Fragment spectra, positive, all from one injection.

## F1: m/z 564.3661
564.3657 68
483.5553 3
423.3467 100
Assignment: Tentative composition C28H55NO8P+. Class: Glycerophospholipids. Estimated probability 0.85. Eluted at 14.0 min.
Peak formulas, by exact mass: 423.3467 = C26H47O4+; 564.3657 = C28H55NO8P+ precursor

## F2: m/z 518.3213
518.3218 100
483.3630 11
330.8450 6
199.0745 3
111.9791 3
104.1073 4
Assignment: Ion formula C24H50NNaO7P+; adduct and structure open. This scan alone may not settle the call. Eluted at 14.0 min.

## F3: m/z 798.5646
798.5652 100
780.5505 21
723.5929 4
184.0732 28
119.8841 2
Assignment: C44H81NO9P+; most likely C44H80NO9P as [M+H]+. No structure assigned. Class: Glycerophospholipids. Estimated probability 0.82. Eluted at 14.0 min.
Peak formulas, by exact mass: 184.0732 = C5H15NO4P+; 780.5505 = C44H79NO8P+ loss of H2O; 798.5652 = C44H81NO9P+ precursor

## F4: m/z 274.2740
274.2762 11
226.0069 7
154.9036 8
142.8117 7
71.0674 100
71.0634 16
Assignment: Tentative composition C16H36NO2+. Some main peaks are unassigned, so the spectrum may be mixed. Eluted at 14.0 min.

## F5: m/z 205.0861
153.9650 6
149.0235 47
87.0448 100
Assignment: C12H13O3+; most likely C12H12O3 as [M+H]+. No structure assigned. Estimated probability 0.86. Eluted at 14.1 min.
Peak formulas, by exact mass: 87.0448 = C4H7O2+; 149.0235 = C8H5O3+ loss of C4H8
Candidates for C12H14O4 [M+H-H2O]+, with the chance of each: 0.11 Monobutyl phthalate, CCCCOC(=O)c1ccccc1C(=O)O; 0.89 none of these

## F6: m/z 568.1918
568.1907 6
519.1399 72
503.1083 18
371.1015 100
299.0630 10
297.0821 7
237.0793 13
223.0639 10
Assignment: Reads as siloxane background ion. This scan alone may not settle the call. Estimated probability 0.93. Eluted at 14.1 min.

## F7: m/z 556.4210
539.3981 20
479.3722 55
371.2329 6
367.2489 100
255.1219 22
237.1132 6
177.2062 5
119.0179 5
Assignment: C31H58NO7+; most likely C31H54O7 as [M+NH4]+. No structure assigned. This scan alone may not settle the call. Estimated probability 0.70. Eluted at 14.1 min.
Peak formulas, by exact mass: 237.1132 = C13H17O4+; 255.1219 = C13H19O5+; 367.2489 = C21H35O5+; 479.3722 = C29H51O5+ loss of C2H7NO2; 539.3981 = C31H55O7+ loss of NH3

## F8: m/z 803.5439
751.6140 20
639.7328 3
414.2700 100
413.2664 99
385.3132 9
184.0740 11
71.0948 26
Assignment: Tentative composition C48H76NaO8+. Eluted at 14.2 min.

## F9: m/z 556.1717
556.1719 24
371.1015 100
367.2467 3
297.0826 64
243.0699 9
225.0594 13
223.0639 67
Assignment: Reads as siloxane background ion. Estimated probability 0.95. Eluted at 14.2 min.

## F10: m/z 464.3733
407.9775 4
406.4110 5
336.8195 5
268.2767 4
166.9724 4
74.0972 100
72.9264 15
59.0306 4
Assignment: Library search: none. Formula candidates: C28H50NO4+ (score 0.24, explains 45%). Small ions: 74.0972 C4H12N+. Eluted at 14.2 min.

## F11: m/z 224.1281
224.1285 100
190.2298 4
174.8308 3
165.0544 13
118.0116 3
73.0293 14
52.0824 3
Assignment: Tentative composition C12H18NO3+. Estimated probability 0.69. Eluted at 14.2 min.
Peak formulas, by exact mass: 73.0293 = C3H5O2+; 165.0544 = C9H9O3+ loss of C3H9N; 224.1285 = C12H18NO3+ precursor

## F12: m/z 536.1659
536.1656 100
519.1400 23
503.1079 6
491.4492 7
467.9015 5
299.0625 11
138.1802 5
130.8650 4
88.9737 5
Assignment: Reads as siloxane background ion. This scan alone may not settle the call. Estimated probability 0.93. Eluted at 14.2 min.

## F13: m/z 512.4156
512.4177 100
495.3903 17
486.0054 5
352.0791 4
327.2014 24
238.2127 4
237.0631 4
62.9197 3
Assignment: C26H58NO8+; most likely C26H54O8 as [M+NH4]+. No structure assigned. Class: Organooxygen compounds. This scan alone may not settle the call. Estimated probability 0.83. Eluted at 14.2 min.
Peak formulas, by exact mass: 327.2014 = C14H31O8+; 495.3903 = C26H55O8+ loss of NH3; 512.4177 = C26H58NO8+ precursor
Candidates for C26H54O8 [M+NH4]+, with the chance of each: 0.27 Dodecylheptaglycol, CCCCCCCCCCCCOCCOCCOCCOCCOCCOCCOCCO; 0.04 CCCCCCCCCCC(C)OCCOCCOCCOCCOCCOCCOCCO (in silico); 0.69 none of these

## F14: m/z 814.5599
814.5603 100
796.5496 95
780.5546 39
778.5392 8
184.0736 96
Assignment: Tentative composition C44H81NO10P+. Class: Glycerophospholipids. Estimated probability 0.83. Eluted at 14.3 min.
Peak formulas, by exact mass: 184.0736 = C5H15NO4P+; 778.5392 = C44H77NO8P+ loss of 2 H2O; 796.5496 = C44H79NO9P+ loss of H2O; 814.5603 = C44H81NO10P+ precursor

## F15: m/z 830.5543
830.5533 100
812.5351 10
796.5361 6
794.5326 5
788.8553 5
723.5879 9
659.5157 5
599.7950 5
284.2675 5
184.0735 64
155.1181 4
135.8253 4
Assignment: C44H81NO11P+; most likely C44H80NO11P as [M+H]+. No structure assigned. Estimated probability 0.74. Eluted at 14.3 min.
Peak formulas, by exact mass: 184.0735 = C5H15NO4P+; 794.5326 = C44H77NO9P+ loss of 2 H2O; 830.5533 = C44H81NO11P+ precursor
Candidates, with the chance of each: 0.19 CCCCCC=CCC1C(O)CC(=O)C1CC1OC1CCCC(=O)OC(COC(=O)CCCCCCCCCCCCCCC)COP(=O)([O-])OCC[N+](C)(C)C as [M+H]+; 0.05 CCCCCCCCCCCCCCCC(=O)OCC(COP(=O)([O-])OCC[N+](C)(C)C)OC(=O)CCCC=CCC1C2CC(OO2)C1C=CC(O)CCCCC as [M+H]+; 0.04 p-isopge2-pc, CCCCCCCCCCCCCCCC(=O)OCC(COP(=O)([O-])OCC[N+](C)(C)C)OC(=O)CCCC=CCC1C(=O)CC(O)C1C=CC(O)CCCCC as [M+H]+; 0.04 CCCCCC=CCC1C(O)CC(=O)C1CC1OC1CCCC(=O)OC(COC(=O)CCCCCCCCCCCCCCC)COP(=O)(O)OCC[N+](C)(C)C as [M]+; 0.03 CCCCCC=CCC(O)C(O)CCCCCCCC(=O)OCC(COP(=O)(O)OCC[N+](C)(C)C)OC(=O)CCCCCCCCc1oc(CCC)c(C)c1C as [M]+; 0.65 none of these

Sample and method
Sample origin: Mus musculus
Mass spectrometer: Q Exactive
Material: whole brain
Genotype: wild type
Extract: chloroform lipid extract, 3x diluted
Project: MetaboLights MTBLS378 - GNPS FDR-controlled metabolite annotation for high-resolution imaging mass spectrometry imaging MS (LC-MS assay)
Keywords: GNPS Metabolomics MetaboLights
Repository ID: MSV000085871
